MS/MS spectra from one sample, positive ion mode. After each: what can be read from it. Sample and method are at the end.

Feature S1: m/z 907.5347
553.2190 : 100 <C33H30N4NaO3+>, 554.2208 : 36
629.2358 : 34, 630.2415 : 12
907.5392 : 11 <C55H72N4NaO6+ (precursor)>, 597.2167 : 7
555.2245 : 5, 569.2109 : 3
628.2175 : 3, 598.2154 : 3
631.2475 : 2
Result: Ion formula probably C55H72N4NaO6+. Estimated probability 0.51. It comes off at 11.4 min.
Chance of each structure for C55H72N4O6 [M+Na]+: Pheophytin-b, C=Cc1c(C)c2cc3nc(c4c5[nH]c(cc6nc(cc1[nH]2)C(C=O)=C6CC)c(C)c5C(=O)C4C(=O)OC)C(CCC(=O)OCC=C(C)CCCC(C)CCCC(C)CCCC(C)C)C3C 0.13 | none of these 0.87

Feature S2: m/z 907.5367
553.2203 : 100, 629.2347 : 31 <C35H34N4NaO6+>
554.2218 : 30, 907.5372 : 12 <C55H72N4NaO6+ (precursor)>
630.2411 : 9, 555.2292 : 8 <C36H31N2O4+>
597.2084 : 4 <C34H30N4NaO5+>, 631.2419 : 4
628.2235 : 3, 552.2156 : 2
Result: Ion formula probably C55H72N4NaO6+. Estimated probability 0.51. It comes off at 11.5 min.
Chance of each structure for C55H72N4O6 [M+Na]+: Pheophytin-b, C=Cc1c(C)c2cc3nc(c4c5[nH]c(cc6nc(cc1[nH]2)C(C=O)=C6CC)c(C)c5C(=O)C4C(=O)OC)C(CCC(=O)OCC=C(C)CCCC(C)CCCC(C)CCCC(C)C)C3C 0.13 | none of these 0.87

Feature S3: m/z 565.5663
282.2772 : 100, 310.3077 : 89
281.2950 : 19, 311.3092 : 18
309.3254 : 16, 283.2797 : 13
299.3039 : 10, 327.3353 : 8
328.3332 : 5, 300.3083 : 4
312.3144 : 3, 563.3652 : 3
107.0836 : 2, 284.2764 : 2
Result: The ion is C36H73N2O2+. This scan alone may not settle the call. It comes off at 11.5 min.

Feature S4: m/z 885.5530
607.2537 : 100 <C35H35N4O6+>, 547.2328 : 90 <C33H31N4O4+>
608.2579 : 54, 609.2646 : 40
548.2377 : 31, 606.2485 : 29 <C35H34N4O6+•>
885.5571 : 28 <C55H73N4O6+ (precursor)>, 549.2490 : 18 <C33H33N4O4+>
591.2528 : 13, 579.2617 : 11 <C34H35N4O5+>
610.2782 : 8, 531.2416 : 7
550.2396 : 7, 592.2651 : 6
858.5712 : 5, 532.2332 : 4
580.2565 : 4, 575.2314 : 4
857.5627 : 3, 883.6990 : 3
559.2407 : 3, 125.1304 : 2
867.5105 : 2, 578.2506 : 2
Result: Ion C55H73N4O6+, likely [M+H]+ of C55H72N4O6; structure open. Likely class: Tetrapyrroles and derivatives. Estimated probability 0.88. It comes off at 11.5 min.
Chance of each structure for C55H72N4O6 [M+H]+: C=CC1=C(C)C2=NC1=CC1=NC(=C(CC)C1=CO)C=c1[nH]c3c(c1C)C(=O)C(C(=O)OC)C=3C1=NC(=C2)C(C)C1CCC(=O)OCC=C(C)CCCC(C)CCCC(C)CCCC(C)C 0.30 | C=CC1=C(C)C2=NC1=CC1=NC(=CC3=NC4=C(C5=NC(=C2)C(C)C5CCC(=O)OCC=C(C)CCCC(C)CCCC(C)CCCC(C)C)C(O)(C(=O)OC)C(=O)C4=C3C)C(CC)=C1C 0.07 | C=CC1=C2C=C3N=C(C=c4[nH]c5c(c4C)C(=O)C(C(=O)OC)C=5C4=NC(=CC(=N2)C1=CO)C(C)C4CCC(=O)OCC=C(C)CCCC(C)CCCC(C)CCCC(C)C)C(CC)=C3C 0.04 | none of these 0.59

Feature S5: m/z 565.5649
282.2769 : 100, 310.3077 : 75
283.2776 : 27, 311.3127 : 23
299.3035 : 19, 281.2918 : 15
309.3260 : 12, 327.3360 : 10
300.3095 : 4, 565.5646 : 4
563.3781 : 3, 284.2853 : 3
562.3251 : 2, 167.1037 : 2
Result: The ion is C36H73N2O2+. This scan alone may not settle the call. It comes off at 11.5 min.

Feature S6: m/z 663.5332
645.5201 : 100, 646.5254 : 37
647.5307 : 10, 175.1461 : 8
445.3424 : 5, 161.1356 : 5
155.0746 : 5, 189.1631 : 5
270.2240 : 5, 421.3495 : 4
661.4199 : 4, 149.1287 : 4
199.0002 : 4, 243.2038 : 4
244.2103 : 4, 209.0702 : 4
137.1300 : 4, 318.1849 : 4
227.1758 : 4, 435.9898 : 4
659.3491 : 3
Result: Reads as inorganic or metal-containing ion. This scan alone may not settle the call. Estimated probability 0.78. It comes off at 11.8 min.

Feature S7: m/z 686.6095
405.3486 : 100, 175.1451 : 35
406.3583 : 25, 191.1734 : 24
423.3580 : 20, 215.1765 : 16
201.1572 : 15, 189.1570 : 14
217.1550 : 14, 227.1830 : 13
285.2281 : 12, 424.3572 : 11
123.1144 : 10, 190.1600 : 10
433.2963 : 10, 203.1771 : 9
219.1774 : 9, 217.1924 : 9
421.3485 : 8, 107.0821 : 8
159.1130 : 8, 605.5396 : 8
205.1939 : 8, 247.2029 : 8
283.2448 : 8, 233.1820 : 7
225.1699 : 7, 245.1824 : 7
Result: The ion is C44H80NO4+. This scan alone may not settle the call. Much of the strong signal is not assigned to this ion. It comes off at 11.8 min.

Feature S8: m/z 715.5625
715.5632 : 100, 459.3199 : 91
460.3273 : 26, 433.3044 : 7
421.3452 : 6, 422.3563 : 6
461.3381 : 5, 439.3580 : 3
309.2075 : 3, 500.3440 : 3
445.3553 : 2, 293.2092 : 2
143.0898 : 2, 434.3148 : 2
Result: Ion formula probably C46H76NaO4+. Another ion of the same compound would help confirm this. It comes off at 12.0 min.

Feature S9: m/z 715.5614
715.5617 : 100 <C46H76NaO4+ (precursor)>, 459.3221 : 93 <C30H44NaO2+>
460.3252 : 23, 461.3325 : 5
Result: Ion formula probably C46H76NaO4+. Another ion of the same compound would help confirm this. Estimated probability 0.79. It comes off at 12.0 min.

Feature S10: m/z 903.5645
625.2620 : 100 <C35H37N4O7+>, 535.2335 : 80 <C32H31N4O4+>
903.5615 : 67 <C55H75N4O7+ (precursor)>, 581.2733 : 46 <C34H37N4O5+>
624.2626 : 45, 607.2535 : 42 <C35H35N4O6+>
623.2468 : 37 <C35H35N4O7+>, 536.2365 : 36
605.2431 : 32 <C37H35NO7+•>, 626.2647 : 29
565.2471 : 19 <C35H35NO6+•>, 608.2664 : 18 <C37H38NO7+>
538.2562 : 17, 606.2383 : 17 <C36H34N2O7+•>
582.2833 : 16 <C36H40NO6+>, 885.5477 : 14 <C55H73N4O6+>
537.2471 : 12 <C32H33N4O4+>, 503.2399 : 11
545.2198 : 10 <C33H29N4O4+>, 901.5485 : 9
507.2396 : 8, 627.2632 : 8
566.2501 : 8, 622.2391 : 6
583.2662 : 6 <C36H39O7+>, 549.2380 : 6 <C34H33N2O5+>
540.2590 : 6, 609.2671 : 6
Result: Ion C55H75N4O7+, likely [M+H]+ of C55H74N4O7; structure open. Likely class: Tetrapyrroles and derivatives. This scan alone may not settle the call. Estimated probability 0.73. It comes off at 12.1 min.
Chance of each structure for C55H74N4O7 [M+H]+: C=Cc1c(C)c2cc3nc(c4c5nc(cc6[nH]c(cc1[nH]2)c(C)c6CC)C(C)=C5C(=O)OC4(O)C(=O)OC)C(CCC(=O)OCC=C(C)CCCC(C)CCCC(C)CCCC(C)C)C3C 0.38 | none of these 0.62

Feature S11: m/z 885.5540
607.2541 : 100 <C35H35N4O6+>, 547.2320 : 84 <C33H31N4O4+>
608.2601 : 43, 885.5549 : 43 <C55H73N4O6+ (precursor)>
548.2393 : 25 <C33H32N4O4+•>, 609.2610 : 15
283.0150 : 10, 606.2526 : 7
575.2430 : 5 <C37H35O6+>, 549.2409 : 4
592.2778 : 3, 589.2619 : 3
550.2300 : 3, 286.9915 : 3
577.5146 : 2, 292.1756 : 2
603.5376 : 2, 375.9995 : 2
Result: Ion C55H73N4O6+, likely [M+H]+ of C55H72N4O6; structure open. Likely class: Tetrapyrroles and derivatives. Estimated probability 0.88. It comes off at 12.2 min.
Chance of each structure for C55H72N4O6 [M+H]+: C=CC1=C(C)C2=NC1=CC1=NC(=C(CC)C1=CO)C=c1[nH]c3c(c1C)C(=O)C(C(=O)OC)C=3C1=NC(=C2)C(C)C1CCC(=O)OCC=C(C)CCCC(C)CCCC(C)CCCC(C)C 0.30 | C=CC1=C(C)C2=NC1=CC1=NC(=CC3=NC4=C(C5=NC(=C2)C(C)C5CCC(=O)OCC=C(C)CCCC(C)CCCC(C)CCCC(C)C)C(O)(C(=O)OC)C(=O)C4=C3C)C(CC)=C1C 0.07 | C=CC1=C2C=C3N=C(C=c4[nH]c5c(c4C)C(=O)C(C(=O)OC)C=5C4=NC(=CC(=N2)C1=CO)C(C)C4CCC(=O)OCC=C(C)CCCC(C)CCCC(C)CCCC(C)C)C(CC)=C3C 0.04 | none of these 0.59

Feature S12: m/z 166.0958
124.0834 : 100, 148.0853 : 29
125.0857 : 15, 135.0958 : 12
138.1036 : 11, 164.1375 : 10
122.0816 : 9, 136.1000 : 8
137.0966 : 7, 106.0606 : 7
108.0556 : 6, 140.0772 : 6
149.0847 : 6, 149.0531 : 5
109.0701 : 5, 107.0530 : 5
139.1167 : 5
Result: Mass differences fit H2O to 148.0853. Small ions: 122.0816 C4H12NO3+. No formula scored well. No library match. It comes off at 12.2 min.

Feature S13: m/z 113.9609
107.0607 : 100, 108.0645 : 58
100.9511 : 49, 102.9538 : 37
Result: Reads as inorganic or metal-containing ion. This scan alone may not settle the call. Estimated probability 0.68. It comes off at 12.5 min.

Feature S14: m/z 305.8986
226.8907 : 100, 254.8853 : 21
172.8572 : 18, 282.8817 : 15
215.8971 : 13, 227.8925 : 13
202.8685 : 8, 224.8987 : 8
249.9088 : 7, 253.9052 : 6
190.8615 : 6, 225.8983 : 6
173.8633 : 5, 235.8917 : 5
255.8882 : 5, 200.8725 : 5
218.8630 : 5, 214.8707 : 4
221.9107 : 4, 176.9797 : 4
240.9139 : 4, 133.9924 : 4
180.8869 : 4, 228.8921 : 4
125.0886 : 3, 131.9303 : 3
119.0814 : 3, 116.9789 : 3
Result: Reads as inorganic or metal-containing ion. Estimated probability 0.65. It comes off at 12.5 min.

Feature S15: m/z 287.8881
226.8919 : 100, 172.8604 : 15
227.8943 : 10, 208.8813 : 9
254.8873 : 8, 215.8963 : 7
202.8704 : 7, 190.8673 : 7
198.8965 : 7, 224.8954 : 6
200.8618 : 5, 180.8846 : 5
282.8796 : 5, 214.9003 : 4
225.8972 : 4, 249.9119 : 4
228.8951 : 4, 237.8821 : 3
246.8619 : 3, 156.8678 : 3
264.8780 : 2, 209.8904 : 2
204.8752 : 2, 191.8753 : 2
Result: Reads as inorganic or metal-containing ion. Estimated probability 0.80. It comes off at 12.5 min.

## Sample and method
Organism or sample type: Atta texana
Instrument: maXis
Material: fungus garden
Extract: dichloromethane-methanol (2:1)
Setting: fungus garden layer D
Method: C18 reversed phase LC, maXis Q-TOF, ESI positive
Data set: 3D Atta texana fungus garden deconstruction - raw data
Tags: Atta texana, Fungus-growing Atta texana
